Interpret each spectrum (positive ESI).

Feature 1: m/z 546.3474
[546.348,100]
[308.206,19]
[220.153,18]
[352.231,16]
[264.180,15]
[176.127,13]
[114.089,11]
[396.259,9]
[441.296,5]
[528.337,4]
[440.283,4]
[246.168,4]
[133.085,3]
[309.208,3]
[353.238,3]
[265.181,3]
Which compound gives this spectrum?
Ion C24H52NO12+, likely [M+H]+ of C24H51NO12; structure open. Estimated probability 0.72. RT = 201 s.
Ranked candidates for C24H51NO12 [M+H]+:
0.10 OCCOCCOCCOCCOCCOCCNCCOCCOCCOCCOCCOCCO
0.08 OCCOCCOCCOCCNCCOCCOCCOCCOCCOCCOCCOCCO
0.05 OCCOCCOCCOCCOCCNCCOCCOCCOCCOCCOCCOCCO
0.77 not listed
Peak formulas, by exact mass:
m/z 546.348 precursor
m/z 528.337 C24H50NO11+ loss of H2O
m/z 440.283 C20H42NO9+ loss of C4H10O3
m/z 396.259 C18H38NO8+ loss of C6H14O4
m/z 352.231 C16H34NO7+ loss of C8H18O5
m/z 308.206 C14H30NO6+
m/z 264.180 C12H26NO5+
m/z 246.168 C12H24NO4+
m/z 220.153 C10H22NO4+
m/z 176.127 C8H18NO3+
m/z 133.085 C6H13O3+

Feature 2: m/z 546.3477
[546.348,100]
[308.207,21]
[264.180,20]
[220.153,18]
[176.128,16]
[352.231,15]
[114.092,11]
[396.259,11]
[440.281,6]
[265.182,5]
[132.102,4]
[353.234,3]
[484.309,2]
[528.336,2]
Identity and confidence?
Ion C24H52NO12+, likely [M+H]+ of C24H51NO12; structure open. Estimated probability 0.73. RT = 203 s.
Ranked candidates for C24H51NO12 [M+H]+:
0.10 OCCOCCOCCOCCOCCOCCNCCOCCOCCOCCOCCOCCO
0.08 OCCOCCOCCOCCNCCOCCOCCOCCOCCOCCOCCOCCO
0.05 OCCOCCOCCOCCOCCNCCOCCOCCOCCOCCOCCOCCO
0.77 not listed
Peak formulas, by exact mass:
m/z 546.348 precursor
m/z 528.336 C24H50NO11+ loss of H2O
m/z 484.309 C22H46NO10+ loss of C2H6O2
m/z 440.281 C20H42NO9+ loss of C4H10O3
m/z 396.259 C18H38NO8+ loss of C6H14O4
m/z 352.231 C16H34NO7+ loss of C8H18O5
m/z 308.207 C14H30NO6+
m/z 264.180 C12H26NO5+
m/z 220.153 C10H22NO4+
m/z 176.128 C8H18NO3+
m/z 132.102 C6H14NO2+
m/z 114.092 C6H12NO+

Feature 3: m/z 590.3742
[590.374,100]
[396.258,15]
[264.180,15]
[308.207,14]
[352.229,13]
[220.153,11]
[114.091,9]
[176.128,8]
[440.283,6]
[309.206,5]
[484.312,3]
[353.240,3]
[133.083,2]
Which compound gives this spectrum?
Ion formula probably C26H56NO13+. Estimated probability 0.53. RT = 208 s.
Ranked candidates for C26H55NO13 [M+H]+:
0.06 OCCOCCOCCOCCOCCOCCNCCOCCOCCOCCOCCOCCOCCO
0.05 NCCOCCOCCOCCOCCOCCOCCOCCOCCOCCOCCOCCOCCO
0.89 not listed
Peak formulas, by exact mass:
m/z 590.374 precursor
m/z 484.312 C22H46NO10+ loss of C4H10O3
m/z 440.283 C20H42NO9+ loss of C6H14O4
m/z 396.258 C18H38NO8+ loss of C8H18O5
m/z 352.229 C16H34NO7+
m/z 309.206 C18H29O4+
m/z 308.207 C14H30NO6+
m/z 264.180 C12H26NO5+
m/z 220.153 C10H22NO4+
m/z 176.128 C8H18NO3+
m/z 114.091 C6H12NO+

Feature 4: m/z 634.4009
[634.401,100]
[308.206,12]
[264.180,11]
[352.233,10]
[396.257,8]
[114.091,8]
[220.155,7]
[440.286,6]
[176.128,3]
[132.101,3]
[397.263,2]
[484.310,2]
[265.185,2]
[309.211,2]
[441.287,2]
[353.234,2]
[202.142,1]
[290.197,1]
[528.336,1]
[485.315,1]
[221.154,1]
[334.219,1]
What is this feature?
Ion formula probably C28H60NO14+. Estimated probability 0.59. RT = 216 s.
Ranked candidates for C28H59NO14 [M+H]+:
0.06 NCCOCCOCCOCCOCCOCCOCCOCCOCCOCCOCCOCCOCCOCCO
0.06 OCCOCCOCCOCCOCCOCCOCCNCCOCCOCCOCCOCCOCCOCCO
0.05 OCCOCCOCCOCCOCCOCCNCCOCCOCCOCCOCCOCCOCCOCCO
0.83 not listed
Peak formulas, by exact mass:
m/z 634.401 precursor
m/z 528.336 C24H50NO11+ loss of C4H10O3
m/z 485.315 C26H45O8+ loss of C2H15NO6
m/z 484.310 C22H46NO10+ loss of C6H14O4
m/z 440.286 C20H42NO9+ loss of C8H18O5
m/z 396.257 C18H38NO8+
m/z 352.233 C16H34NO7+
m/z 308.206 C14H30NO6+
m/z 290.197 C14H28NO5+
m/z 264.180 C12H26NO5+
m/z 221.154 C14H21O2+
m/z 220.155 C10H22NO4+
m/z 202.142 C10H20NO3+
m/z 176.128 C8H18NO3+
m/z 132.101 C6H14NO2+
m/z 114.091 C6H12NO+

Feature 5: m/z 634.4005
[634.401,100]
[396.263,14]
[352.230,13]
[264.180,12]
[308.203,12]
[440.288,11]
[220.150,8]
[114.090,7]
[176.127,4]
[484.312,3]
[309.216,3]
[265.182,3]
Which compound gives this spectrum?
Ion formula probably C28H60NO14+. Estimated probability 0.59. RT = 218 s.
Ranked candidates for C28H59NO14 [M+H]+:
0.06 NCCOCCOCCOCCOCCOCCOCCOCCOCCOCCOCCOCCOCCOCCO
0.06 OCCOCCOCCOCCOCCOCCOCCNCCOCCOCCOCCOCCOCCOCCO
0.05 OCCOCCOCCOCCOCCOCCNCCOCCOCCOCCOCCOCCOCCOCCO
0.83 not listed
Peak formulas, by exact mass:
m/z 634.401 precursor
m/z 484.312 C22H46NO10+ loss of C6H14O4
m/z 440.288 C20H42NO9+ loss of C8H18O5
m/z 396.263 C18H38NO8+
m/z 352.230 C16H34NO7+
m/z 264.180 C12H26NO5+
m/z 176.127 C8H18NO3+
m/z 114.090 C6H12NO+

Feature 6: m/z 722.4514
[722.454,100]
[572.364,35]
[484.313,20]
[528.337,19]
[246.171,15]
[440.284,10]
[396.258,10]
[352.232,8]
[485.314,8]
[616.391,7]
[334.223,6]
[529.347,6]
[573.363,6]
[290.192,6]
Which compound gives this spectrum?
Formula candidates: C39H64NO11+ (100% of fragment height). RT = 219 s

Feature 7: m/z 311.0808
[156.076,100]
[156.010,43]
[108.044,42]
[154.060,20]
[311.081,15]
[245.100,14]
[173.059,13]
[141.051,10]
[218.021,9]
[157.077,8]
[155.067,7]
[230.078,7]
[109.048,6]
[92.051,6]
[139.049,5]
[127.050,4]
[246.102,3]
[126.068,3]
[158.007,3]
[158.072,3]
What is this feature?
Likely Sulfadimethoxine, COc1cc(NS(=O)(=O)c2ccc(N)cc2)nc(OC)n1 (C12H14N4O4S, [M+H]+). Class: Benzene and substituted derivatives. Estimated probability 0.78. RT = 282 s.
Ranked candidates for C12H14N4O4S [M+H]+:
0.78 Sulfadimethoxine, COc1cc(NS(=O)(=O)c2ccc(N)cc2)nc(OC)n1
0.09 sulphamoprine, COc1cc(OC)nc(NS(=O)(=O)c2ccc(N)cc2)n1
0.05 Sulfadoxine, COc1ncnc(NS(=O)(=O)c2ccc(N)cc2)c1OC
0.08 not listed
Peak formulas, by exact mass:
m/z 311.081 precursor
m/z 245.100 C12H13N4O2+ loss of H2O2S
m/z 156.076 C6H10N3O2+ loss of C6H5NO2S
m/z 154.060 C6H8N3O2+ loss of C6H7NO2S
m/z 139.049 C6H7N2O2+ loss of C6H8N2O2S
m/z 127.050 C5H7N2O2+ loss of C7H8N2O2S
m/z 108.044 C6H6NO+

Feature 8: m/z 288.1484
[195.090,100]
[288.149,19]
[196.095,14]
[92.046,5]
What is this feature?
Tentatively Triphenylguanidine, c1ccc(N=C(Nc2ccccc2)Nc2ccccc2)cc1 (C19H17N3, [M+H]+). Class: Benzene and substituted derivatives. Estimated probability 0.65. RT = 293 s.
Ranked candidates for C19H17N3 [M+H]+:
0.65 Triphenylguanidine, c1ccc(N=C(Nc2ccccc2)Nc2ccccc2)cc1
0.35 not listed
Peak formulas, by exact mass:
m/z 288.149 precursor
m/z 195.090 C13H11N2+ loss of C6H7N

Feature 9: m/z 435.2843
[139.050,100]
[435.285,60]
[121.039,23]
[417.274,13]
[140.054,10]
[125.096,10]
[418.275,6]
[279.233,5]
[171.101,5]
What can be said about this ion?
Ion C24H39N2O5+, likely [M+H]+ of C24H38N2O5; structure open. Estimated probability 0.83. RT = 379 s.
Ranked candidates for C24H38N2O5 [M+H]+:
0.11 O=C(O)CCCCCCCCCCCCCCCCC(=O)Nc1ncccc1C(=O)O (in silico)
0.89 not listed
Peak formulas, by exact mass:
m/z 435.285 precursor
m/z 417.274 C24H37N2O4+ loss of H2O
m/z 279.233 C18H31O2+ loss of C6H8N2O3
m/z 171.101 C9H15O3+
m/z 139.050 C6H7N2O2+
m/z 125.096 C8H13O+
m/z 121.039 C6H5N2O+

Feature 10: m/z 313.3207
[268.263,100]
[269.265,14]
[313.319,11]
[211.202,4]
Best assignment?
[M+H]+ of C19H40N2O; probably N-[3-(dimethylamino)propyl]tetradecanamide, CCCCCCCCCCCCCC(=O)NCCCN(C)C or a near isomer. Class: Fatty Acyls. Estimated probability 0.81. RT = 421 s.
Ranked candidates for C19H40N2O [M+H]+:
0.81 N-[3-(dimethylamino)propyl]tetradecanamide, CCCCCCCCCCCCCC(=O)NCCCN(C)C
0.19 not listed
Peak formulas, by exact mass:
m/z 313.319 precursor
m/z 268.263 C17H34NO+ loss of C2H7N

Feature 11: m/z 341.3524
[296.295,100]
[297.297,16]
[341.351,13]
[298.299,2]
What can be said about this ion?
[M+H]+ of C21H44N2O; probably N-[3-(dimethylamino)propyl]hexadecanamide, CCCCCCCCCCCCCCCC(=O)NCCCN(C)C or a near isomer. Class: Fatty Acyls. Estimated probability 0.74. RT = 465 s.
Ranked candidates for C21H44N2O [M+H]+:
0.74 N-[3-(dimethylamino)propyl]hexadecanamide, CCCCCCCCCCCCCCCC(=O)NCCCN(C)C
0.26 not listed
Peak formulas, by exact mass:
m/z 341.351 precursor
m/z 296.295 C19H38NO+ loss of C2H7N

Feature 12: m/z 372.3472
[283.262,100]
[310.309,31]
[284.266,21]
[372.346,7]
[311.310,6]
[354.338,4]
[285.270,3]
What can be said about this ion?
Ion C22H46NO3+, likely [M+H]+ of C22H45NO3; structure open. Estimated probability 0.82. RT = 499 s.
Ranked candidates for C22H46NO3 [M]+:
0.11 2-hexadecanoyloxyethyl-(2-hydroxyethyl)-dimethylazanium, CCCCCCCCCCCCCCCC(=O)OCC[N+](C)(C)CCO
0.89 not listed
Peak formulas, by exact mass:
m/z 372.346 precursor
m/z 354.338 C22H44NO2+ loss of H2O
m/z 310.309 C20H40NO+ loss of C2H6O2
m/z 283.262 C18H35O2+ loss of C4H11NO

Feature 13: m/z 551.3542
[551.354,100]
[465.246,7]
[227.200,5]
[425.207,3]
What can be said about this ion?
Ion formula probably C31H51O8+. A better scan would help confirm this. Estimated probability 0.80. RT = 504 s.
Peak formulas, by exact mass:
m/z 551.354 precursor
m/z 465.246 C25H37O8+ loss of C6H14
m/z 227.200 C14H27O2+

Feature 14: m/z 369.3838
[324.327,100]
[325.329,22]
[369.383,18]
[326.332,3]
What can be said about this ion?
[M+H]+ of C23H48N2O; probably Stearamidopropyl dimethylamine, CCCCCCCCCCCCCCCCCC(=O)NCCCN(C)C or a near isomer. Class: Fatty Acyls. Estimated probability 0.80. RT = 509 s.
Ranked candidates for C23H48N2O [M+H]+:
0.80 Stearamidopropyl dimethylamine, CCCCCCCCCCCCCCCCCC(=O)NCCCN(C)C
0.20 not listed
Peak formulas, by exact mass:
m/z 369.383 precursor
m/z 324.327 C21H42NO+ loss of C2H7N

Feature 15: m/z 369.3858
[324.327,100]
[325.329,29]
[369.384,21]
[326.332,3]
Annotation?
[M+H]+ of C23H48N2O; probably Stearamidopropyl dimethylamine, CCCCCCCCCCCCCCCCCC(=O)NCCCN(C)C or a near isomer. Class: Fatty Acyls. Estimated probability 0.80. RT = 512 s.
Ranked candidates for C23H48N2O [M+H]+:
0.80 Stearamidopropyl dimethylamine, CCCCCCCCCCCCCCCCCC(=O)NCCCN(C)C
0.20 not listed
Peak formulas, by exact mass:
m/z 369.384 precursor
m/z 324.327 C21H42NO+ loss of C2H7N

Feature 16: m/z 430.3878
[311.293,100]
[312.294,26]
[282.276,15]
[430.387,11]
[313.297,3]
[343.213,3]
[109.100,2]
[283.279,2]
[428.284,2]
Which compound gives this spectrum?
Tentatively bis(2-hydroxyethyl)-methyl-(2-octadecanoyloxyethyl)azanium, CCCCCCCCCCCCCCCCCC(=O)OCC[N+](C)(CCO)CCO or a related isomer (C25H52NO4, [M]+). Estimated probability 0.61. RT = 532 s.
Ranked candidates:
0.61 bis(2-hydroxyethyl)-methyl-(2-octadecanoyloxyethyl)azanium, CCCCCCCCCCCCCCCCCC(=O)OCC[N+](C)(CCO)CCO as [M]+
0.04 2-(2-prop-2-enoxyethoxy)ethyl octadecanoate, C=CCOCCOCCOC(=O)CCCCCCCCCCCCCCCCC as [M+NH4]+
0.03 2-[2-[2-(methylamino)ethoxy]ethoxy]ethyl octadecanoate, CCCCCCCCCCCCCCCCCC(=O)OCCOCCOCCNC as [M+H]+
0.32 not listed
Peak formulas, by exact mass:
m/z 430.387 precursor
m/z 311.293 C20H39O2+ loss of C5H13NO2
m/z 282.276 C18H36NO+ loss of C7H16O3

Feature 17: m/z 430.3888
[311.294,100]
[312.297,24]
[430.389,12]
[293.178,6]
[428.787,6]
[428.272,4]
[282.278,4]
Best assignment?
Tentatively bis(2-hydroxyethyl)-methyl-(2-octadecanoyloxyethyl)azanium, CCCCCCCCCCCCCCCCCC(=O)OCC[N+](C)(CCO)CCO or a related isomer (C25H52NO4, [M]+). A better scan would help confirm this. Estimated probability 0.56. RT = 535 s.
Ranked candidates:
0.56 bis(2-hydroxyethyl)-methyl-(2-octadecanoyloxyethyl)azanium, CCCCCCCCCCCCCCCCCC(=O)OCC[N+](C)(CCO)CCO as [M]+
0.03 2-(2-prop-2-enoxyethoxy)ethyl octadecanoate, C=CCOCCOCCOC(=O)CCCCCCCCCCCCCCCCC as [M+NH4]+
0.03 2-[2-[2-(methylamino)ethoxy]ethoxy]ethyl octadecanoate, CCCCCCCCCCCCCCCCCC(=O)OCCOCCOCCNC as [M+H]+
0.38 not listed
Peak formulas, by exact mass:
m/z 430.389 precursor
m/z 311.294 C20H39O2+ loss of C5H13NO2
m/z 282.278 C18H36NO+ loss of C7H16O3

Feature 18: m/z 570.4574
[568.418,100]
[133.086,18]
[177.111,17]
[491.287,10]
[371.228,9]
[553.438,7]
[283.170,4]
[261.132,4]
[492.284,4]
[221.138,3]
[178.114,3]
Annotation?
Ion C29H64NO9+, likely [M+NH4]+ of C29H60O9; structure open. Some main peaks are unassigned, so the spectrum may be mixed. RT = 543 s

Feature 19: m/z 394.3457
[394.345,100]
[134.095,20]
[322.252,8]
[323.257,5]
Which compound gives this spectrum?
Likely DODPA, CC(C)(C)CC(C)(C)c1ccc(Nc2ccc(C(C)(C)CC(C)(C)C)cc2)cc1 (C28H43N, [M+H]+). Class: Benzene and substituted derivatives. Estimated probability 0.71. RT = 718 s.
Ranked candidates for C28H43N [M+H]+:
0.71 DODPA, CC(C)(C)CC(C)(C)c1ccc(Nc2ccc(C(C)(C)CC(C)(C)C)cc2)cc1
0.12 CCCCCC(C)(C)c1ccc(Nc2ccc(C(C)(C)CCCCC)cc2)cc1
0.04 CCC(C)(C)C(C)(C)c1ccc(Nc2ccc(C(C)(C)C(C)(C)CC)cc2)cc1
0.13 not listed
Peak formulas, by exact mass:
m/z 394.345 precursor
m/z 322.252 C23H32N+ loss of C5H12
m/z 134.095 C9H12N+

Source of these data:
Organism listed for the study: Homo sapiens
Acquired on: maXis
Sample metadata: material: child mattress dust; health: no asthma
Title: Mattress Dust
